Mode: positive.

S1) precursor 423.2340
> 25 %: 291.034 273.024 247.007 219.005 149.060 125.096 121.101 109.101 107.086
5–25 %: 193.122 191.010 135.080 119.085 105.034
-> By mass alone: 135.080 C9H11O+, 125.096 C8H13O+, 119.085 C9H11+, 109.101 C8H13+, 107.086 C8H11+. No confident formula. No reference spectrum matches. Elutes at 285 s.

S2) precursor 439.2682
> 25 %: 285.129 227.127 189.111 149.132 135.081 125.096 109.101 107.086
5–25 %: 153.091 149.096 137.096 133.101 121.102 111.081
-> By mass alone: 149.132 C11H17+, 149.096 C10H13O+, 137.096 C9H13O+, 135.081 C9H11O+, 133.101 C10H13+, 125.096 C8H13O+, 111.081 C7H11O+, 109.101 C8H13+, 107.086 C8H11+. No confident formula. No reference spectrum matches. Elutes at 271 s.

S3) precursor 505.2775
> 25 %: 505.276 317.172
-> No confident formula. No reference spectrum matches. Elutes at 279 s.

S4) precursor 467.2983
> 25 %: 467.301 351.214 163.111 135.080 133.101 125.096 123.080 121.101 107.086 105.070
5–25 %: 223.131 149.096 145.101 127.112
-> By mass alone: 163.111 C11H15O+, 149.096 C10H13O+, 145.101 C11H13+, 135.080 C9H11O+, 133.101 C10H13+, 127.112 C8H15O+, 125.096 C8H13O+, 123.080 C8H11O+, 107.086 C8H11+, 105.070 C8H9+. No confident formula. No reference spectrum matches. Elutes at 265 s.

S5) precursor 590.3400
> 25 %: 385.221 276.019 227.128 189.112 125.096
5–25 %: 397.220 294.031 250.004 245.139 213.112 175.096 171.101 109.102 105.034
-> By mass alone: 125.096 C8H13O+, 109.102 C8H13+. No confident formula. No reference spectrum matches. Elutes at 288 s.

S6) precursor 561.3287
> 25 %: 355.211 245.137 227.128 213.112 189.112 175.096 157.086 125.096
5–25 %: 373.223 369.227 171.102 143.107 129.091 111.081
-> By mass alone: 171.102 C9H15O3+, 157.086 C8H13O3+, 143.107 C8H15O2+, 129.091 C7H13O2+, 125.096 C8H13O+, 111.081 C7H11O+. No confident formula. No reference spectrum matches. Elutes at 269 s.

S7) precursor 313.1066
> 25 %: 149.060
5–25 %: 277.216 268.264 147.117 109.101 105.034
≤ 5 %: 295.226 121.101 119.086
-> By mass alone: 109.101 C8H13+. No confident formula. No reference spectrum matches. Elutes at 277 s.

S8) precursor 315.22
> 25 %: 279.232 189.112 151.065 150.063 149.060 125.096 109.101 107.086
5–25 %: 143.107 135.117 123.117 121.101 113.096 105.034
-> By mass alone: 135.117 C10H15+, 125.096 C8H13O+, 123.117 C9H15+, 113.096 C7H13O+, 109.101 C8H13+, 107.086 C8H11+. No confident formula. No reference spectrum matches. Elutes at 275 s.

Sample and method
The study covers: Homo sapiens, Felis catus
Mass spectrometer: qExactive
Preparation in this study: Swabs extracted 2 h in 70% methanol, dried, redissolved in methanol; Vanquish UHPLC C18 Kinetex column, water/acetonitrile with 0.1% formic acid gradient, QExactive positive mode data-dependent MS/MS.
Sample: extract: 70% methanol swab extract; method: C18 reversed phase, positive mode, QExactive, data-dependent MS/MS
Data set: Fermentation Festival Samples GNPS
Keywords: Fermentation
